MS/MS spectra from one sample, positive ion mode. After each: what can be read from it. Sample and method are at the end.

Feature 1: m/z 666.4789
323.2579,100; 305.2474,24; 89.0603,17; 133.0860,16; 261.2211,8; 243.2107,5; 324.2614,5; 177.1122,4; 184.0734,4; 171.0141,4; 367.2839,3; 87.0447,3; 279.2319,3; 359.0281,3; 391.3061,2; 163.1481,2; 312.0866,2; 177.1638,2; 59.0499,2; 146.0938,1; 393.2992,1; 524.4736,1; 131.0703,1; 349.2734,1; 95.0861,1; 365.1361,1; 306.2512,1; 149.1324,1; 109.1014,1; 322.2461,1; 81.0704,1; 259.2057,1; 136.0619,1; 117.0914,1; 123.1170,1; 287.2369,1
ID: Best ion formula, uncertain: C34H68NO11+. Retention time: 2919 s.
Ranked candidates for C34H64O11 [M+NH4]+: O=CCCCCCCCC=CCCCCCCCC(=O)OCCOCCOCCOCCOCCOCCOCCOCCO (in silico) (0.07); CCCCCC1OC1CC=CCCCCCCCC(=O)OCCOCCOCCOCCOCCOCCOCCOCCO (in silico) (0.04); none of these (0.89)
Fragment ions: m/z 89.0603 C4H9O2+; m/z 133.0860 C6H13O3+; m/z 171.0141 C3H7O8+; m/z 177.1122 C8H17O4+; m/z 243.2107 C18H27+; m/z 261.2211 C18H29O+; m/z 305.2474 C20H33O2+; m/z 323.2579 C20H35O3+

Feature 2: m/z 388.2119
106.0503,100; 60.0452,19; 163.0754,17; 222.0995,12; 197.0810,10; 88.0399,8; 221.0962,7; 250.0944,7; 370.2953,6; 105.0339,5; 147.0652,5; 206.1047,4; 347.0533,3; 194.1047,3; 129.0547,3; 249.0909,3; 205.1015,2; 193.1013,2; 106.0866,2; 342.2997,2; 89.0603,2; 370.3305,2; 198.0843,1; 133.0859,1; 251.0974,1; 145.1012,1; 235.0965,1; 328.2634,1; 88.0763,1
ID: Best ion formula, uncertain: C22H30NO5+. A better scan would help confirm this. Retention time: 2920 s.
Fragment ions: m/z 60.0452 C2H6NO+; m/z 88.0399 C3H6NO2+; m/z 105.0339 C7H5O+; m/z 106.0503 C3H8NO3+; m/z 147.0652 C6H11O4+; m/z 163.0754 C10H11O2+; m/z 197.0810 C10H13O4+

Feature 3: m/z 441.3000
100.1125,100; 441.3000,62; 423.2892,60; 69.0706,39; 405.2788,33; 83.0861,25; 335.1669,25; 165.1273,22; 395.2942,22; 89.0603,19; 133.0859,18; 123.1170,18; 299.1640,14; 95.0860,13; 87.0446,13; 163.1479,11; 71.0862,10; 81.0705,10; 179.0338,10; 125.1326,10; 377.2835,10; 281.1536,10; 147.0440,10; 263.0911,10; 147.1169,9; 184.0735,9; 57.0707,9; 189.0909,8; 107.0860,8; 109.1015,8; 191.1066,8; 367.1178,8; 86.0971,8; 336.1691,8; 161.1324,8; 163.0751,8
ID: Best ion formula, uncertain: C28H41O4+. Retention time: 2922 s.
Fragment ions: m/z 57.0707 C4H9+; m/z 69.0706 C5H9+; m/z 71.0862 C5H11+; m/z 81.0705 C6H9+; m/z 83.0861 C6H11+; m/z 87.0446 C4H7O2+; m/z 95.0860 C7H11+; m/z 107.0860 C8H11+; m/z 109.1015 C8H13+; m/z 123.1170 C9H15+; m/z 125.1326 C9H17+; m/z 147.0440 C9H7O2+; m/z 147.1169 C11H15+; m/z 161.1324 C12H17+; m/z 163.0751 C10H11O2+; m/z 163.1479 C12H19+; m/z 165.1273 C11H17O+; m/z 179.0338 C9H7O4+; m/z 189.0909 C12H13O2+; m/z 191.1066 C12H15O2+; m/z 281.1536 C19H21O2+; m/z 299.1640 C19H23O3+; m/z 377.2835 C27H37O+ (CH2O2 + H2O lost); m/z 395.2942 C27H39O2+ (CH2O2 lost); m/z 405.2788 C28H37O2+ (2 H2O lost); m/z 423.2892 C28H39O3+ (H2O lost); m/z 441.3000 C28H41O4+ (precursor)

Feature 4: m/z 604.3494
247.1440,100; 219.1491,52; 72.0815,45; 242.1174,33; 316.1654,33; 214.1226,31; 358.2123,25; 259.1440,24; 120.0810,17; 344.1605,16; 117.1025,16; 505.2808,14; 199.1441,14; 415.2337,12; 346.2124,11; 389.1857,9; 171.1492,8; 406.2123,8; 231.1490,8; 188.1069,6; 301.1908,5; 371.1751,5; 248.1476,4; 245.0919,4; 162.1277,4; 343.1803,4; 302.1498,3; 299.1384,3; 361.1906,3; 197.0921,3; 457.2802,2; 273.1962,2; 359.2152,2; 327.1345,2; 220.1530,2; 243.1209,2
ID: [M+H]+ of C34H45N5O5; a weak lead is Nidulanin A, C=CC(C)(C)Nc1ccccc1C(=O)CC1NC(=O)C(C(C)C)NC(=O)C(C(C)C)NC(=O)C(Cc2ccccc2)NC1=O or something close to it. Retention time: 2930 s.
Ranked candidates for C34H45N5O5 [M+H]+: Nidulanin A, C=CC(C)(C)Nc1ccccc1C(=O)CC1NC(=O)C(C(C)C)NC(=O)C(C(C)C)NC(=O)C(Cc2ccccc2)NC1=O (0.57); C=CC(C)(C)Nc1ccccc1C(=O)CC1NC(=O)C(Cc2ccccc2)NC(=O)C(C(C)C)NC(=O)C(C(C)C)NC1=O (0.05); none of these (0.38)
Fragment ions: m/z 72.0815 C4H10N+; m/z 117.1025 C5H13N2O+; m/z 120.0810 C8H10N+; m/z 171.1492 C9H19N2O+; m/z 188.1069 C12H14NO+; m/z 199.1441 C10H19N2O2+; m/z 214.1226 C14H16NO+; m/z 219.1491 C13H19N2O+; m/z 231.1490 C14H19N2O+; m/z 242.1174 C15H16NO2+; m/z 247.1440 C14H19N2O2+; m/z 259.1440 C15H19N2O2+; m/z 316.1654 C17H22N3O3+; m/z 344.1605 C18H22N3O4+; m/z 346.2124 C19H28N3O3+; m/z 358.2123 C20H28N3O3+; m/z 406.2123 C24H28N3O3+; m/z 415.2337 C22H31N4O4+; m/z 505.2808 C29H37N4O4+ (C5H9NO lost)

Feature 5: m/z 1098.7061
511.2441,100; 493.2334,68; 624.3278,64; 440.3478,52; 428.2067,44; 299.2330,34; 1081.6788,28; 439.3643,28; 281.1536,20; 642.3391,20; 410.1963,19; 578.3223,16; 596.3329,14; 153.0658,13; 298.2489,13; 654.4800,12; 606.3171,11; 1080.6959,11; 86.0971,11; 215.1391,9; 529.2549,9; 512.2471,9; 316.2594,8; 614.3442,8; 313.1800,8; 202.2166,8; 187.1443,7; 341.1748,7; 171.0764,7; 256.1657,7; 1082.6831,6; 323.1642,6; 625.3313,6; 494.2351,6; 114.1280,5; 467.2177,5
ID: Mass differences fit H2O to 1080.6959. Small ions: 171.0764 C7H11N2O3+, 114.1280 C7H16N+, 86.0971 C5H12N+. Retention time: 2938 s.

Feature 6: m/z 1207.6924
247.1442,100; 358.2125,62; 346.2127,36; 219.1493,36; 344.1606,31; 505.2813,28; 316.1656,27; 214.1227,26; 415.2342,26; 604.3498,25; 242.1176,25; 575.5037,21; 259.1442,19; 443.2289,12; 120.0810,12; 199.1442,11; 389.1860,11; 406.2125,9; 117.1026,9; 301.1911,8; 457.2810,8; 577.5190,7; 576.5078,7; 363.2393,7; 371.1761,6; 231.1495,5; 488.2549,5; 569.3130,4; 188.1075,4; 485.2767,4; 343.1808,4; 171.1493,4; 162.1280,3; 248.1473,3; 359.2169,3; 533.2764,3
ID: [2M+H]+ of C34H45N5O5; a weak lead is Nidulanin A, C=CC(C)(C)Nc1ccccc1C(=O)CC1NC(=O)C(C(C)C)NC(=O)C(C(C)C)NC(=O)C(Cc2ccccc2)NC1=O or something close to it. This ion alone may not settle the call. Retention time: 2941 s.
Fragment ions: m/z 117.1026 C5H13N2O+; m/z 120.0810 C8H10N+; m/z 188.1075 C12H14NO+; m/z 199.1442 C10H19N2O2+; m/z 214.1227 C14H16NO+; m/z 219.1493 C13H19N2O+; m/z 231.1495 C14H19N2O+; m/z 242.1176 C15H16NO2+; m/z 247.1442 C14H19N2O2+; m/z 259.1442 C15H19N2O2+; m/z 301.1911 C18H25N2O2+; m/z 316.1656 C17H22N3O3+; m/z 344.1606 C18H22N3O4+; m/z 346.2127 C19H28N3O3+

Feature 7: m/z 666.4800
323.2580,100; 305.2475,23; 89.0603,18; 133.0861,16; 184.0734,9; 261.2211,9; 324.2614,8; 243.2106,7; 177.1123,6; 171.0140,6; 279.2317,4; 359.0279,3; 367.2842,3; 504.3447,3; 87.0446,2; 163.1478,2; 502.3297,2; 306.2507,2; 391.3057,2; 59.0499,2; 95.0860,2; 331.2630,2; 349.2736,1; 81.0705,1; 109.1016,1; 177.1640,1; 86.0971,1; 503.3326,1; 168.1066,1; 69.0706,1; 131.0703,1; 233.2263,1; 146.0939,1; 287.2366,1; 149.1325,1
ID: Best ion formula, uncertain: C34H68NO11+. Retention time: 2949 s.
Ranked candidates for C34H64O11 [M+NH4]+: O=CCCCCCCCC=CCCCCCCCC(=O)OCCOCCOCCOCCOCCOCCOCCOCCO (in silico) (0.07); CCCCCC1OC1CC=CCCCCCCCC(=O)OCCOCCOCCOCCOCCOCCOCCOCCO (in silico) (0.04); none of these (0.89)
Fragment ions: m/z 89.0603 C4H9O2+; m/z 133.0861 C6H13O3+; m/z 171.0140 C3H7O8+; m/z 177.1123 C8H17O4+; m/z 243.2106 C18H27+; m/z 261.2211 C18H29O+; m/z 279.2317 C18H31O2+; m/z 305.2475 C20H33O2+; m/z 323.2580 C20H35O3+

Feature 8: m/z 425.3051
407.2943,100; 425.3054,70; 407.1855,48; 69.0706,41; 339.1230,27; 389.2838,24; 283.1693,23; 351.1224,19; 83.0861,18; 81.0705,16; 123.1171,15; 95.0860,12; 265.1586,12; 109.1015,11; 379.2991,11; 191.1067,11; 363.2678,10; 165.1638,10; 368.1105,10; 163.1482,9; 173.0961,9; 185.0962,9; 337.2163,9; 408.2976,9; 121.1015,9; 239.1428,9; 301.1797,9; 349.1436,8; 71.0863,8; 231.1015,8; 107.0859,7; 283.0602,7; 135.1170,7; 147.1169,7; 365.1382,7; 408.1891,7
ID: Best ion formula, uncertain: C28H41O3+. Retention time: 2959 s.
Fragment ions: m/z 69.0706 C5H9+; m/z 71.0863 C5H11+; m/z 81.0705 C6H9+; m/z 83.0861 C6H11+; m/z 95.0860 C7H11+; m/z 107.0859 C8H11+; m/z 109.1015 C8H13+; m/z 121.1015 C9H13+; m/z 123.1171 C9H15+; m/z 135.1170 C10H15+; m/z 147.1169 C11H15+; m/z 163.1482 C12H19+; m/z 165.1638 C12H21+; m/z 173.0961 C12H13O+; m/z 185.0962 C13H13O+; m/z 191.1067 C12H15O2+; m/z 231.1015 C14H15O3+; m/z 239.1428 C17H19O+; m/z 265.1586 C19H21O+; m/z 283.1693 C19H23O2+; m/z 301.1797 C19H25O3+; m/z 337.2163 C23H29O2+ (C5H12O lost); m/z 363.2678 C26H35O+ (C2H6O2 lost); m/z 379.2991 C27H39O+ (CH2O2 lost); m/z 389.2838 C28H37O+ (2 H2O lost); m/z 407.2943 C28H39O2+ (H2O lost); m/z 425.3054 C28H41O3+ (precursor)

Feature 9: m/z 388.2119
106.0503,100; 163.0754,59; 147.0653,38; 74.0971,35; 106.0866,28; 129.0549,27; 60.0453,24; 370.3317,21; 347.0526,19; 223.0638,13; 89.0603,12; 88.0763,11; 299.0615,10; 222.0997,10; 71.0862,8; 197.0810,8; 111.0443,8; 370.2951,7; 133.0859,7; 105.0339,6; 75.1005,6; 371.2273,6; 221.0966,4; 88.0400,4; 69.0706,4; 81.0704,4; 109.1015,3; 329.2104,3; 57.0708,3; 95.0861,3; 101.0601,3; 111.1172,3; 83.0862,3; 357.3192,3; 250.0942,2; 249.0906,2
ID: C22H30NO5+; most likely C22H29NO5 as [M+H]+. No structure assigned. A better scan would help confirm this. Retention time: 2961 s.
Fragment ions: m/z 60.0453 C2H6NO+; m/z 71.0862 C5H11+; m/z 74.0971 C4H12N+; m/z 88.0763 C4H10NO+; m/z 105.0339 C7H5O+; m/z 106.0503 C3H8NO3+; m/z 106.0866 C4H12NO2+; m/z 111.0443 C6H7O2+; m/z 129.0549 C6H9O3+; m/z 147.0653 C6H11O4+; m/z 163.0754 C10H11O2+; m/z 197.0810 C10H13O4+

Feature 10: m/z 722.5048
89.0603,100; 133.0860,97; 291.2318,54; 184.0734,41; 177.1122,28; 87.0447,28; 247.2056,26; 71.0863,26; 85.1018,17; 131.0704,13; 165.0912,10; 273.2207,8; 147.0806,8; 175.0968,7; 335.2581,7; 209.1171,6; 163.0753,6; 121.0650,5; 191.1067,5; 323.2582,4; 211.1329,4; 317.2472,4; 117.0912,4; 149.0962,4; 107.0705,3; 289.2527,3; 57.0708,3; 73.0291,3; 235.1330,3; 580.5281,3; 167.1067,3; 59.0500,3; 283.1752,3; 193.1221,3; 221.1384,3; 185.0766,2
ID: Candidate ion formulas, none certain: C37H72NO12+ (97% of fragment height). Assuming C37H72NO12+: fragments: 335.2581 C21H35O3+, 323.2582 C20H35O3+, 291.2318 C19H31O2+, 247.2056 C17H27O+, 211.1329 C12H19O3+, 209.1171 C12H17O3+, 191.1067 C12H15O2+, 177.1122 C8H17O4+, 175.0968 C8H15O4+, 165.0912 C10H13O2+, 163.0753 C10H11O2+, 147.0806 C10H11O+, 133.0860 C6H13O3+, 131.0704 C6H11O3+, 121.0650 C8H9O+, 89.0603 C4H9O2+, 87.0447 C4H7O2+, 85.1018 C6H13+, 71.0863 C5H11+. Retention time: 2961 s.

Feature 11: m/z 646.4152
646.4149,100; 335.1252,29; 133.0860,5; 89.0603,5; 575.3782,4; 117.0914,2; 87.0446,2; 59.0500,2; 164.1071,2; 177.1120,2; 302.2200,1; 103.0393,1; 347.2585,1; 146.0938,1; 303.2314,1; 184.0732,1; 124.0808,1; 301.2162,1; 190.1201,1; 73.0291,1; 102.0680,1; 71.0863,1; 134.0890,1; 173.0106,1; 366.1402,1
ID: C32H57N5NaO7+; most likely C32H57N5O7 as [M+Na]+. No structure assigned. This ion alone may not settle the call. Retention time: 2962 s.
Fragment ions: m/z 59.0500 C3H7O+; m/z 87.0446 C4H7O2+; m/z 103.0393 C4H7O3+; m/z 117.0914 C6H13O2+; m/z 164.1071 C10H14NO+; m/z 347.2585 C22H35O3+; m/z 575.3782 C29H52N4NaO6+ (C3H5NO lost); m/z 646.4149 C32H57N5NaO7+ (precursor)

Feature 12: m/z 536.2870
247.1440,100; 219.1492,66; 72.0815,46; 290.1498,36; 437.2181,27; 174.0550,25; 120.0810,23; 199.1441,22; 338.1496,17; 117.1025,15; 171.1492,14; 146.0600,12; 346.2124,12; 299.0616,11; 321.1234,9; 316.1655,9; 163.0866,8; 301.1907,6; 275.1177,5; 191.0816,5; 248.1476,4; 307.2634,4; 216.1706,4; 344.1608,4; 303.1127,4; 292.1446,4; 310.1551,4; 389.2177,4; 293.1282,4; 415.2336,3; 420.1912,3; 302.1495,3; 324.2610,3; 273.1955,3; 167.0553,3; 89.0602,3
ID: C29H38N5O5+; most likely C29H37N5O5 as [M+H]+. No structure assigned. Retention time: 2969 s.
Fragment ions: m/z 72.0815 C4H10N+; m/z 117.1025 C5H13N2O+; m/z 120.0810 C8H10N+; m/z 146.0600 C9H8NO+; m/z 163.0866 C9H11N2O+; m/z 171.1492 C9H19N2O+; m/z 174.0550 C10H8NO2+; m/z 191.0816 C10H11N2O2+; m/z 199.1441 C10H19N2O2+; m/z 216.1706 C10H22N3O2+; m/z 219.1492 C13H19N2O+; m/z 247.1440 C14H19N2O2+; m/z 290.1498 C15H20N3O3+; m/z 316.1655 C17H22N3O3+; m/z 321.1234 C19H17N2O3+; m/z 338.1496 C19H20N3O3+; m/z 344.1608 C18H22N3O4+; m/z 346.2124 C19H28N3O3+; m/z 437.2181 C24H29N4O4+ (C5H9NO lost)

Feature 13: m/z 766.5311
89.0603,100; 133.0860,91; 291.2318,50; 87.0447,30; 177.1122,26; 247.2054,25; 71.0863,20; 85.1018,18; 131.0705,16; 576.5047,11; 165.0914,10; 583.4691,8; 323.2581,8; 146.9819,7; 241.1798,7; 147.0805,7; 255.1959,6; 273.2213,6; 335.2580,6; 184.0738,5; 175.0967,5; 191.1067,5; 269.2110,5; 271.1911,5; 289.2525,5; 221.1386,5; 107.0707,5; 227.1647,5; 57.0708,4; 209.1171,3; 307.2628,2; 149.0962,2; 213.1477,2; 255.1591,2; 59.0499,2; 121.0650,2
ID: [M+NH4]+ of C39H72O13; a weak lead is CCCCCCCCCc1ccc(OCCOCCOCCOCCOCCOCCOCCOCCOCCOCCOCCOCCO)cc1 or something close to it. Retention time: 2971 s.
Ranked candidates for C39H72O13 [M+NH4]+: CCCCCCCCCc1ccc(OCCOCCOCCOCCOCCOCCOCCOCCOCCOCCOCCOCCO)cc1 (0.33); CCCCCCC(C)(C)c1ccc(OCCOCCOCCOCCOCCOCCOCCOCCOCCOCCOCCOCCO)cc1 (0.04); none of these (0.63)
Fragment ions: m/z 57.0708 C4H9+; m/z 71.0863 C5H11+; m/z 85.1018 C6H13+; m/z 87.0447 C4H7O2+; m/z 89.0603 C4H9O2+; m/z 107.0707 C4H11O3+; m/z 131.0705 C6H11O3+; m/z 133.0860 C6H13O3+; m/z 147.0805 C10H11O+; m/z 165.0914 C10H13O2+; m/z 175.0967 C8H15O4+; m/z 177.1122 C8H17O4+; m/z 191.1067 C12H15O2+; m/z 221.1386 C10H21O5+; m/z 227.1647 C13H23O3+; m/z 241.1798 C14H25O3+; m/z 247.2054 C17H27O+; m/z 255.1959 C15H27O3+; m/z 269.2110 C16H29O3+; m/z 271.1911 C15H27O4+; m/z 273.2213 C19H29O+; m/z 289.2525 C20H33O+; m/z 291.2318 C19H31O2+; m/z 323.2581 C20H35O3+; m/z 335.2580 C21H35O3+

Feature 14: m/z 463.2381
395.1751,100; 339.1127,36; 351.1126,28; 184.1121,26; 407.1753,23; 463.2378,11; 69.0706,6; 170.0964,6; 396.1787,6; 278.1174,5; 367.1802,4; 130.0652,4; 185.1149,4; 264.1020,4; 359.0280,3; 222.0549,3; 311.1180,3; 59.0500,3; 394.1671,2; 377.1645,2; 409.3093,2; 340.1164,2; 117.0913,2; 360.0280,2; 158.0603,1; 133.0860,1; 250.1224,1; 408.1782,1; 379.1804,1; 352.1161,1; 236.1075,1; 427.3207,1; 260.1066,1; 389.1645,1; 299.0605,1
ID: Mass differences fit C4H8 to 407.1753, C5H8 to 395.1751. Candidate ion formulas, none certain: C31H31N2O2+ (87% of fragment height). Top candidate: [M+H]+ of C31H30N2O2. Assuming C31H31N2O2+: fragments: 407.1753 C27H23N2O2+, 395.1751 C26H23N2O2+, 367.1802 C25H23N2O+, 351.1126 C23H15N2O2+, 339.1127 C22H15N2O2+, 278.1174 C18H16NO2+, 184.1121 C13H14N+, 170.0964 C12H12N+, 130.0652 C9H8N+, 69.0706 C5H9+. Retention time: 2976 s.

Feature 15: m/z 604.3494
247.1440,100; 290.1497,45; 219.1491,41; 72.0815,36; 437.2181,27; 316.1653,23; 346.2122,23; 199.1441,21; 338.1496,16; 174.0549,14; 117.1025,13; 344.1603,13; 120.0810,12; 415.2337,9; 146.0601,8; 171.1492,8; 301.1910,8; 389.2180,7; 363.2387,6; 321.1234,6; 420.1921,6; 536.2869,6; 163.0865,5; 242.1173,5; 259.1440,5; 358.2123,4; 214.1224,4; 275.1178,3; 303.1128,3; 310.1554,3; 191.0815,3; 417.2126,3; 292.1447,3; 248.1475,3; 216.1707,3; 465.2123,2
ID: [M+H]+ of C34H45N5O5; a weak lead is Nidulanin A, C=CC(C)(C)Nc1ccccc1C(=O)CC1NC(=O)C(C(C)C)NC(=O)C(C(C)C)NC(=O)C(Cc2ccccc2)NC1=O or something close to it. Class: Carboxylic acids and derivatives. Retention time: 2978 s.
Ranked candidates for C34H45N5O5 [M+H]+: Nidulanin A, C=CC(C)(C)Nc1ccccc1C(=O)CC1NC(=O)C(C(C)C)NC(=O)C(C(C)C)NC(=O)C(Cc2ccccc2)NC1=O (0.39); C=CC(C)(C)Nc1ccccc1C(=O)CC1NC(=O)C(Cc2ccccc2)NC(=O)C(C(C)C)NC(=O)C(C(C)C)NC1=O (0.16); none of these (0.45)
Fragment ions: m/z 72.0815 C4H10N+; m/z 117.1025 C5H13N2O+; m/z 120.0810 C8H10N+; m/z 146.0601 C9H8NO+; m/z 163.0865 C9H11N2O+; m/z 171.1492 C9H19N2O+; m/z 174.0549 C10H8NO2+; m/z 199.1441 C10H19N2O2+; m/z 214.1224 C14H16NO+; m/z 219.1491 C13H19N2O+; m/z 247.1440 C14H19N2O2+; m/z 259.1440 C15H19N2O2+; m/z 290.1497 C15H20N3O3+; m/z 316.1653 C17H22N3O3+; m/z 321.1234 C19H17N2O3+; m/z 338.1496 C19H20N3O3+; m/z 344.1603 C18H22N3O4+; m/z 346.2122 C19H28N3O3+; m/z 358.2123 C20H28N3O3+; m/z 363.2387 C19H31N4O3+; m/z 389.2180 C20H29N4O4+; m/z 415.2337 C22H31N4O4+; m/z 420.1921 C24H26N3O4+; m/z 437.2181 C24H29N4O4+; m/z 536.2869 C29H38N5O5+ (C5H8 lost)

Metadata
Sample origin: Aspergillus nidulans
Instrument: Q Exactive
Preparation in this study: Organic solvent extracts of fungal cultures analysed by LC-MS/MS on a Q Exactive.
Sample: extract: organic solvent extract; strain: FGSC A4; genotype: wild type
Study: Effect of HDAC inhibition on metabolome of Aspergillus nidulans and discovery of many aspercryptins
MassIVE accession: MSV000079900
